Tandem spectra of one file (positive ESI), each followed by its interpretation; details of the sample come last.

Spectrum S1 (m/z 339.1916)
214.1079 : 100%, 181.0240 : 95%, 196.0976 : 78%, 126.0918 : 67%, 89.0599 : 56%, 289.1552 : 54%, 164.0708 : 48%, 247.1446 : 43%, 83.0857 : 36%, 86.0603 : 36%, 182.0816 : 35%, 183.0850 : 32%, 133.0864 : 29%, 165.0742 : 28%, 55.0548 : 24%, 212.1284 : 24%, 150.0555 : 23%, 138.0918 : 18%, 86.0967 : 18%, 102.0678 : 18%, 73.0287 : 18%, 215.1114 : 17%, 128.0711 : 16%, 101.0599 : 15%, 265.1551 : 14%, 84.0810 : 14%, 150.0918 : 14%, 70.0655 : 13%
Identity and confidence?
Tentative composition C17H27N2O5+. This ion alone may not settle the call. Eluted at 2.9 min.
Peaks: 55.0548 C4H7+ | 70.0655 C4H8N+ | 73.0287 C3H5O2+ | 83.0857 C6H11+ | 84.0810 C5H10N+ | 86.0603 C4H8NO+ | 86.0967 C5H12N+ | 101.0599 C5H9O2+ | 126.0918 C7H12NO+ | 128.0711 C6H10NO2+ | 138.0918 C8H12NO+ | 150.0555 C8H8NO2+ | 150.0918 C9H12NO+ | 164.0708 C9H10NO2+ | 181.0240 C7H5N2O4+ | 182.0816 C9H12NO3+ | 196.0976 C10H14NO3+ | 212.1284 C11H18NO3+ | 214.1079 C10H16NO4+ | 247.1446 C14H19N2O2+ | 265.1551 C14H21N2O3+ | 289.1552 C16H21N2O3+

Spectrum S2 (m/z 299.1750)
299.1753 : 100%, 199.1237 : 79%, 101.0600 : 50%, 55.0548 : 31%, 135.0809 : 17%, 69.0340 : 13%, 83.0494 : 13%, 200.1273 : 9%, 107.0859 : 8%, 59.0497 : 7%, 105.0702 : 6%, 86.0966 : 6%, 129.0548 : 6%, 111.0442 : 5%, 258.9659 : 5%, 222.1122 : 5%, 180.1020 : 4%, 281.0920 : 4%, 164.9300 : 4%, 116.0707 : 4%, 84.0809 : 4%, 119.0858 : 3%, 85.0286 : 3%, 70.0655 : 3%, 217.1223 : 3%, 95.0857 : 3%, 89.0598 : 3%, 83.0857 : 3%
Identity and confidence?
Low-mass fragments fit 135.0809 C9H11O+, 111.0442 C6H7O2+, 107.0859 C8H11+, 105.0702 C8H9+, 101.0600 C5H9O2+, 86.0966 C5H12N+, 83.0494 C5H7O+, 69.0340 C4H5O+, 59.0497 C3H7O+, 55.0548 C4H7+. Candidate ion formulas, none certain: C18H23N2O2+ 0.15. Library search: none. Eluted at 2.9 min.

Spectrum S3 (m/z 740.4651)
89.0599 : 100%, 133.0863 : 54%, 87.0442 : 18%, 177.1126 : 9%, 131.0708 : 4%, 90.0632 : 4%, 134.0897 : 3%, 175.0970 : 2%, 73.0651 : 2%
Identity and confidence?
[M+NH4]+ of C32H66O17, probably HO-PEG16-OH, OCCOCCOCCOCCOCCOCCOCCOCCOCCOCCOCCOCCOCCOCCOCCOCCO. Eluted at 2.9 min.
Ranked candidates for C32H66O17 [M+NH4]+: HO-PEG16-OH, OCCOCCOCCOCCOCCOCCOCCOCCOCCOCCOCCOCCOCCOCCOCCOCCO: 0.84 | something else: 0.16
Peaks: 87.0442 C4H7O2+ | 89.0599 C4H9O2+ (piece *CCOCCO) | 131.0708 C6H11O3+ | 133.0863 C6H13O3+ (piece *CCOCCOCCO) | 177.1126 C8H17O4+ (piece *CCOCCOCCOCCO)

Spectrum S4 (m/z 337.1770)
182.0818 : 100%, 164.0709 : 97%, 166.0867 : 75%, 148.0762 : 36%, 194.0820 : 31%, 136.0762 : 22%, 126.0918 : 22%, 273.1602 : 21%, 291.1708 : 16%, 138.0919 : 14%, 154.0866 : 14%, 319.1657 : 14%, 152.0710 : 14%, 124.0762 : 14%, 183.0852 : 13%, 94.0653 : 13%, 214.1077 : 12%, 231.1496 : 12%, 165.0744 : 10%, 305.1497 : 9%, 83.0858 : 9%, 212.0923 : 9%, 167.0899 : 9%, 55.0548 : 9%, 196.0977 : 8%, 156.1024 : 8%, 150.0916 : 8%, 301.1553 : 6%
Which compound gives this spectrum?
Likely formula C17H24N2O5 ([M+H]+, ion C17H25N2O5+). Eluted at 3.0 min.
Peaks: 55.0548 C4H7+ | 83.0858 C6H11+ | 94.0653 C6H8N+ | 124.0762 C7H10NO+ | 126.0918 C7H12NO+ | 136.0762 C8H10NO+ | 138.0919 C8H12NO+ | 148.0762 C9H10NO+ | 150.0916 C9H12NO+ | 152.0710 C8H10NO2+ | 154.0866 C8H12NO2+ | 156.1024 C8H14NO2+ | 164.0709 C9H10NO2+ | 166.0867 C9H12NO2+ | 182.0818 C9H12NO3+ | 194.0820 C10H12NO3+ | 196.0977 C10H14NO3+ | 212.0923 C10H14NO4+ | 214.1077 C10H16NO4+ | 231.1496 C14H19N2O+ | 273.1602 C16H21N2O2+ | 291.1708 C16H23N2O3+ | 301.1553 C17H21N2O3+ | 305.1497 C16H21N2O4+ | 319.1657 C17H23N2O4+

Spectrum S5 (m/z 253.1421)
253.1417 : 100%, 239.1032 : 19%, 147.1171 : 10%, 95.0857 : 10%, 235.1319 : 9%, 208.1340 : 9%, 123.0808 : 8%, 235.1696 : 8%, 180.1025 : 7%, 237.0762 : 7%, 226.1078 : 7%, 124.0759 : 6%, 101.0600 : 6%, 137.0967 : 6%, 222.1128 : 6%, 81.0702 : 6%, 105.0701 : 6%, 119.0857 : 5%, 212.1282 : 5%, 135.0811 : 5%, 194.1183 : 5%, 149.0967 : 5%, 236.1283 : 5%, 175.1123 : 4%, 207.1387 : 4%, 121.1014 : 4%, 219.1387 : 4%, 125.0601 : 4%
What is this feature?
Mass differences fit H2O to 235.1319. Low-mass fragments fit 149.0967 C10H13O+, 147.1171 C11H15+, 135.0811 C9H11O+, 125.0601 C7H9O2+, 123.0808 C8H11O+, 121.1014 C9H13+, 119.0857 C9H11+, 105.0701 C8H9+, 101.0600 C5H9O2+, 95.0857 C7H11+, 81.0702 C6H9+. Formula: undetermined. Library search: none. Eluted at 3.0 min.

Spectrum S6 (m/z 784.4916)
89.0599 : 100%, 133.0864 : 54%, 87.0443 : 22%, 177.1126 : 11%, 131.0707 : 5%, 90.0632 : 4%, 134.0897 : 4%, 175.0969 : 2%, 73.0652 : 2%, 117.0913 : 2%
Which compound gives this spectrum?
[M+NH4]+ of C34H70O18, probably HO-PEG17-OH, OCCOCCOCCOCCOCCOCCOCCOCCOCCOCCOCCOCCOCCOCCOCCOCCOCCO. Class: Organooxygen compounds. Eluted at 3.0 min.
Ranked candidates for C34H70O18 [M+NH4]+: HO-PEG17-OH, OCCOCCOCCOCCOCCOCCOCCOCCOCCOCCOCCOCCOCCOCCOCCOCCOCCO: 0.87 | something else: 0.13
Peaks: 87.0443 C4H7O2+ | 89.0599 C4H9O2+ (piece *CCOCCO) | 131.0707 C6H11O3+ | 133.0864 C6H13O3+ (piece *CCOCCOCCO) | 177.1126 C8H17O4+ (piece *CCOCCOCCOCCO)

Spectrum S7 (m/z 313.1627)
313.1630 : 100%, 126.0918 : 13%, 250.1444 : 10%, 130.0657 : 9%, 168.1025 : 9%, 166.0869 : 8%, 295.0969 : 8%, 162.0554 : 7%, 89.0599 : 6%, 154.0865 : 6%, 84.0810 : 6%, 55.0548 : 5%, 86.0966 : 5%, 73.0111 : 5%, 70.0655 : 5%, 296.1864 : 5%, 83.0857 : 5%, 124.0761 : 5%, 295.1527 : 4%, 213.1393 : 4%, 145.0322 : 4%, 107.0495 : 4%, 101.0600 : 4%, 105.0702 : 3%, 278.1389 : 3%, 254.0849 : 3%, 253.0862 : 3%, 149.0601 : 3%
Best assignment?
Mass differences fit H2O to 295.1527. Low-mass fragments fit 168.1025 C9H14NO2+, 166.0869 C9H12NO2+, 154.0865 C8H12NO2+, 130.0657 C9H8N+, 126.0918 C7H12NO+, 124.0761 C7H10NO+, 107.0495 C7H7O+, 105.0702 C8H9+, 101.0600 C5H9O2+, 89.0599 C4H9O2+, 86.0966 C5H12N+, 84.0810 C5H10N+, 83.0857 C6H11+, 70.0655 C4H8N+, 55.0548 C4H7+. Formula: undetermined. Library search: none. Eluted at 3.0 min.

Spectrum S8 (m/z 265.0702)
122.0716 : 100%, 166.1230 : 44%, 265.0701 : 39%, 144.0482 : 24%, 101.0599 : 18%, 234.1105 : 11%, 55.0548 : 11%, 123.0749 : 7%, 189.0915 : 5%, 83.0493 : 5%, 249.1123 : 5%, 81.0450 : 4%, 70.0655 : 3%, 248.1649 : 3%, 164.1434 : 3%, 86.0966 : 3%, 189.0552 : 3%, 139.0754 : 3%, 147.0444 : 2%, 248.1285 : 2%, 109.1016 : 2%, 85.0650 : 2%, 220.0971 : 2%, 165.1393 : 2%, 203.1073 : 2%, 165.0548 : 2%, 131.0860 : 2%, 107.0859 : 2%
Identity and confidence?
[M+Na]+ of C12H10N4O2, probably lumichrome, Cc1cc2nc3[nH]c(=O)[nH]c(=O)c3nc2cc1C. Class: Pteridines and derivatives. This ion alone may not settle the call. Eluted at 3.0 min.
Peaks: 55.0548 C4H7+ | 83.0493 C5H7O+ | 122.0716 C6H8N3+ | 265.0701 C12H10N4NaO2+ (precursor)

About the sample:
Source: Homo sapiens
MS platform: Q Exactive
Method: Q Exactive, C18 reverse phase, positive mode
Treatment: vegan diet
Extract: methanol-water (1:1)
Material form: aqueous
Material: feces
Title: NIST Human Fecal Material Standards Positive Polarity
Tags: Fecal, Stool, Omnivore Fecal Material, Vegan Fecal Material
